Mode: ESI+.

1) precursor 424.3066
Large, 30-100%: [135.117 [C10H15+]	195.139 [C12H19O2+]	353.248 [C24H33O2+ (H9NO3 lost)]	371.259 [C24H35O3+ (2 H2O + NH3 lost)]]
Medium, 5-30%: [93.071 [C7H9+]	125.060 [C7H9O2+]	133.102 [C10H13+]	139.076 [C8H11O2+]	149.133 [C11H17+]	177.128 [C12H17O+]	255.212	325.253 [C23H33O+ (CH9NO4 lost)]	335.238 [C24H31O+ (H11NO4 lost)]	389.270 [C24H37O4+ (H2O + NH3 lost)]]
Assignment: Likely formula C24H38O5 ([M+NH4]+, ion C24H42NO5+). Estimated probability 0.84. Observed at 12.4 min.

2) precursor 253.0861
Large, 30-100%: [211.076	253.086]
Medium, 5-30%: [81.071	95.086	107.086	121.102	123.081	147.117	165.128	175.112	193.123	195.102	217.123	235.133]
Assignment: Ion formula probably C16H13O3+. This ion alone may not settle the call. Observed at 12.0 min.

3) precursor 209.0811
Large, 30-100%: [121.102 [C9H13+ (C2O4 lost)]	123.081 [C8H11O+ (C3H2O3 lost)]	149.060 [C9H9O2+ (C2H4O2 lost)]	149.096	163.112	191.107]
Medium, 5-30%: [106.042 [C7H6O+•]	107.086 [C8H11+ (C3H2O4 lost)]	121.065 [C8H9O+ (C3H4O3 lost)]	145.102	165.128	173.097	177.055 [C10H9O3+ (CH4O lost)]	181.086 [C10H13O3+ (CO lost)]]
Assignment: Tentatively Genipin, COC(=O)C1=COC(O)C2C(CO)=CCC12 or a related isomer (C11H14O5, [M+H-H2O]+). Estimated probability 0.70. Observed at 12.1 min.
Structure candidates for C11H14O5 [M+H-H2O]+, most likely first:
  Genipin, COC(=O)C1=COC(O)C2C(CO)=CCC12, p=0.46
  other, p=0.54

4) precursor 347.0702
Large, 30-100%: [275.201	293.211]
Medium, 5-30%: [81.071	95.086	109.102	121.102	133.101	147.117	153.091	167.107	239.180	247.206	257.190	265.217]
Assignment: Low-mass fragments fit 133.101 C10H13+, 121.102 C9H13+, 109.102 C8H13+, 95.086 C7H11+, 81.071 C6H9+. Observed at 12.5 min.

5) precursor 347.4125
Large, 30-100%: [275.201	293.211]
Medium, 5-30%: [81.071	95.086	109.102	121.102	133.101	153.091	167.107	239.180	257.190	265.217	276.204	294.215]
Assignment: Low-mass fragments fit 133.101 C10H13+, 121.102 C9H13+, 109.102 C8H13+, 95.086 C7H11+, 81.071 C6H9+. Observed at 12.5 min.

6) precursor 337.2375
Large, 30-100%: [81.071 [C6H9+]	95.086 [C7H11+]	107.086 [C8H11+]	109.102 [C8H13+]	118.066	121.102 [C9H13+]	135.081 [C9H11O+]	137.096 [C9H13O+]	163.076 [C10H11O2+ (C10H22O2 lost)]	174.055	202.050	220.061	277.069	291.113]
Assignment: Likely formula C20H32O4 ([M+H]+, ion C20H33O4+). Estimated probability 0.72. Observed at 12.0 min.

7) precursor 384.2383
Large, 30-100%: [250.144 [C14H20NO3+ (C6H14O3 lost)]	294.077	320.223 [C19H30NO3+ (CH2O2 + H2O lost)]	348.218 [C20H30NO4+ (2 H2O lost)]	366.228 [C20H32NO5+ (H2O lost)]]
Medium, 5-30%: [84.082 [C5H10N+]	196.134 [C11H18NO2+ (C9H16O4 lost)]	214.145 [C11H20NO3+ (C9H14O3 lost)]	268.154 [C14H22NO4+ (C6H12O2 lost)]	270.077	278.082	330.207 [C20H28NO3+ (3 H2O lost)]	338.234 [C19H32NO4+ (CH2O2 lost)]	384.239 [precursor]]
Assignment: Likely formula C20H33NO6 ([M+H]+, ion C20H34NO6+). Estimated probability 0.75. Observed at 12.3 min.

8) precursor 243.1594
Large, 30-100%: [93.071 [C7H9+ (C6H14O4 lost)]	123.117 [C9H15+ (C4H8O4 lost)]	133.102 [C10H13+ (C3H10O4 lost)]	151.112 [C10H15O+ (C3H8O3 lost)]	161.097 [C11H13O+ (C2H10O3 lost)]	165.128 [C11H17O+ (C2H6O3 lost)]	179.107 [C11H15O2+ (C2H8O2 lost)]	183.139 [C11H19O2+ (C2H4O2 lost)]	189.092	197.117 [C11H17O3+ (C2H6O lost)]	207.102	225.113]
Medium, 5-30%: [83.086 [C6H11+ (C7H12O4 lost)]	207.138 [C13H19O2+ (2 H2O lost)]]
Assignment: Ion formula probably C13H23O4+. Estimated probability 0.73. Observed at 11.9 min.

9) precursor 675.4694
Large, 30-100%: [275.201 [C18H27O2+]	293.212 [C18H29O3+]]
Medium, 5-30%: [130.050	153.091 [C9H13O2+]	167.107 [C10H15O2+]	239.180 [C18H23+]	257.190 [C18H25O+]	265.217 [C17H29O2+]	311.222 [C18H31O4+]	369.226]
Small, 0-5%: [95.086 [C7H11+]	121.102 [C9H13+]	133.102	147.117]
Assignment: Ion formula probably C36H67O11+. This ion alone may not settle the call. Estimated probability 0.87. Observed at 12.5 min.

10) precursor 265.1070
Large, 30-100%: [173.060 [C11H9O2+ (C3H8O3 lost)]	205.086 [C12H13O3+ (C2H4O2 lost)]	217.086 [C13H13O3+ (CH4O2 lost)]]
Medium, 5-30%: [81.071 [C6H9+ (C8H8O5 lost)]	95.086 [C7H11+ (C7H6O5 lost)]	137.133	145.065 [C10H9O+ (C4H8O4 lost)]	173.133	187.112 [C13H15O+ (CH2O4 lost)]	190.063 [C11H10O3+•]	201.128	203.071 [C12H11O3+ (C2H6O2 lost)]	229.123	247.133]
Assignment: Composition C14H17O5+; not identified further. This scan alone may not settle the call. Estimated probability 0.94. Observed at 12.0 min.

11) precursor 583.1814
Large, 30-100%: [149.060 [C9H9O2+]	161.060 [C10H9O2+]	195.066 [C10H11O4+]	203.071 [C12H11O3+]	283.097 [C17H15O4+]	301.108 [C17H17O5+]	311.092 [C18H15O5+]	327.087 [C18H15O6+]	329.103 [C18H17O6+]	505.152 [C28H25O9+ (C2H6O3 lost)]	529.151 [C30H25O9+ (3 H2O lost)]	547.162 [C30H27O10+ (2 H2O lost)]]
Medium, 5-30%: [223.060 [C11H11O5+]	255.066 [C15H11O4+]]
Assignment: Likely formula C30H30O12 ([M+H]+, ion C30H31O12+). Estimated probability 0.89. Observed at 11.9 min.

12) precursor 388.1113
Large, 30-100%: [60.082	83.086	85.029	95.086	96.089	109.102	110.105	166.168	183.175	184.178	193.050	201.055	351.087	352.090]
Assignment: Losses from the precursor: 2 H2O to 352.090. Low-mass fragments fit 109.102 C8H13+, 95.086 C7H11+, 85.029 C4H5O2+, 83.086 C6H11+, 60.082 C3H10N+. Possible markers: 85.029 (the acylcarnitine marker). Observed at 11.9 min.

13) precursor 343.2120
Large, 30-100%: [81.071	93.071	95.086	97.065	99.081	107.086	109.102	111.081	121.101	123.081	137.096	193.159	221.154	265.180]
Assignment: Low-mass fragments fit 121.101 C9H13+, 109.102 C8H13+, 107.086 C8H11+, 99.081 C6H11O+, 97.065 C6H9O+, 95.086 C7H11+, 93.071 C7H9+, 81.071 C6H9+. Observed at 12.5 min.

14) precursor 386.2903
Large, 30-100%: [60.082 [C3H10N+]	83.086 [C6H11+]	85.029 [C4H5O2+]	95.086 [C7H11+]	109.101 [C8H13+]	165.164 [C12H21+]	183.174 [C12H23O+]	386.290 [precursor]]
Medium, 5-30%: [67.055 [C5H7+]	81.070 [C6H9+]	97.102 [C7H13+]	123.117 [C9H15+]	144.102 [C7H14NO2+]	145.050 [C6H9O4+]]
Assignment: Likely formula C21H39NO5 ([M+H]+, ion C21H40NO5+). Estimated probability 0.82. Observed at 11.9 min.

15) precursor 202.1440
Large, 30-100%: [114.128 [C7H16N+ (C3H4O3 lost)]	156.139 [C9H18NO+ (CH2O2 lost)]	160.134 [C8H18NO2+ (C2H2O lost)]]
Medium, 5-30%: [97.102 [C7H13+ (C3H7NO3 lost)]]
Small, 0-5%: [55.055	60.045 [C2H6NO+ (C8H14O2 lost)]	69.071	72.045	86.097	121.102	139.112]
Assignment: [M+H]+ of C10H19NO3, probably N-Acetylaminooctanoic acid, CCCCCCC(NC(C)=O)C(=O)O. Class: Carboxylic acids and derivatives. Estimated probability 0.72. Observed at 12.1 min.
Structure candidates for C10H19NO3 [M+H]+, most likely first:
  N-Acetylaminooctanoic acid, CCCCCCC(NC(C)=O)C(=O)O, p=0.72
  other, p=0.28

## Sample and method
Source: Mus musculus
Acquired on: Q-Exactive
Study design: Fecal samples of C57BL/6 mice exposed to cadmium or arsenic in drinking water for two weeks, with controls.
Material: feces
Medium: drinking water
Time: 2 weeks exposure
Method: nanoLC Q-Exactive positive DDA
Strain: C57BL/6
Project: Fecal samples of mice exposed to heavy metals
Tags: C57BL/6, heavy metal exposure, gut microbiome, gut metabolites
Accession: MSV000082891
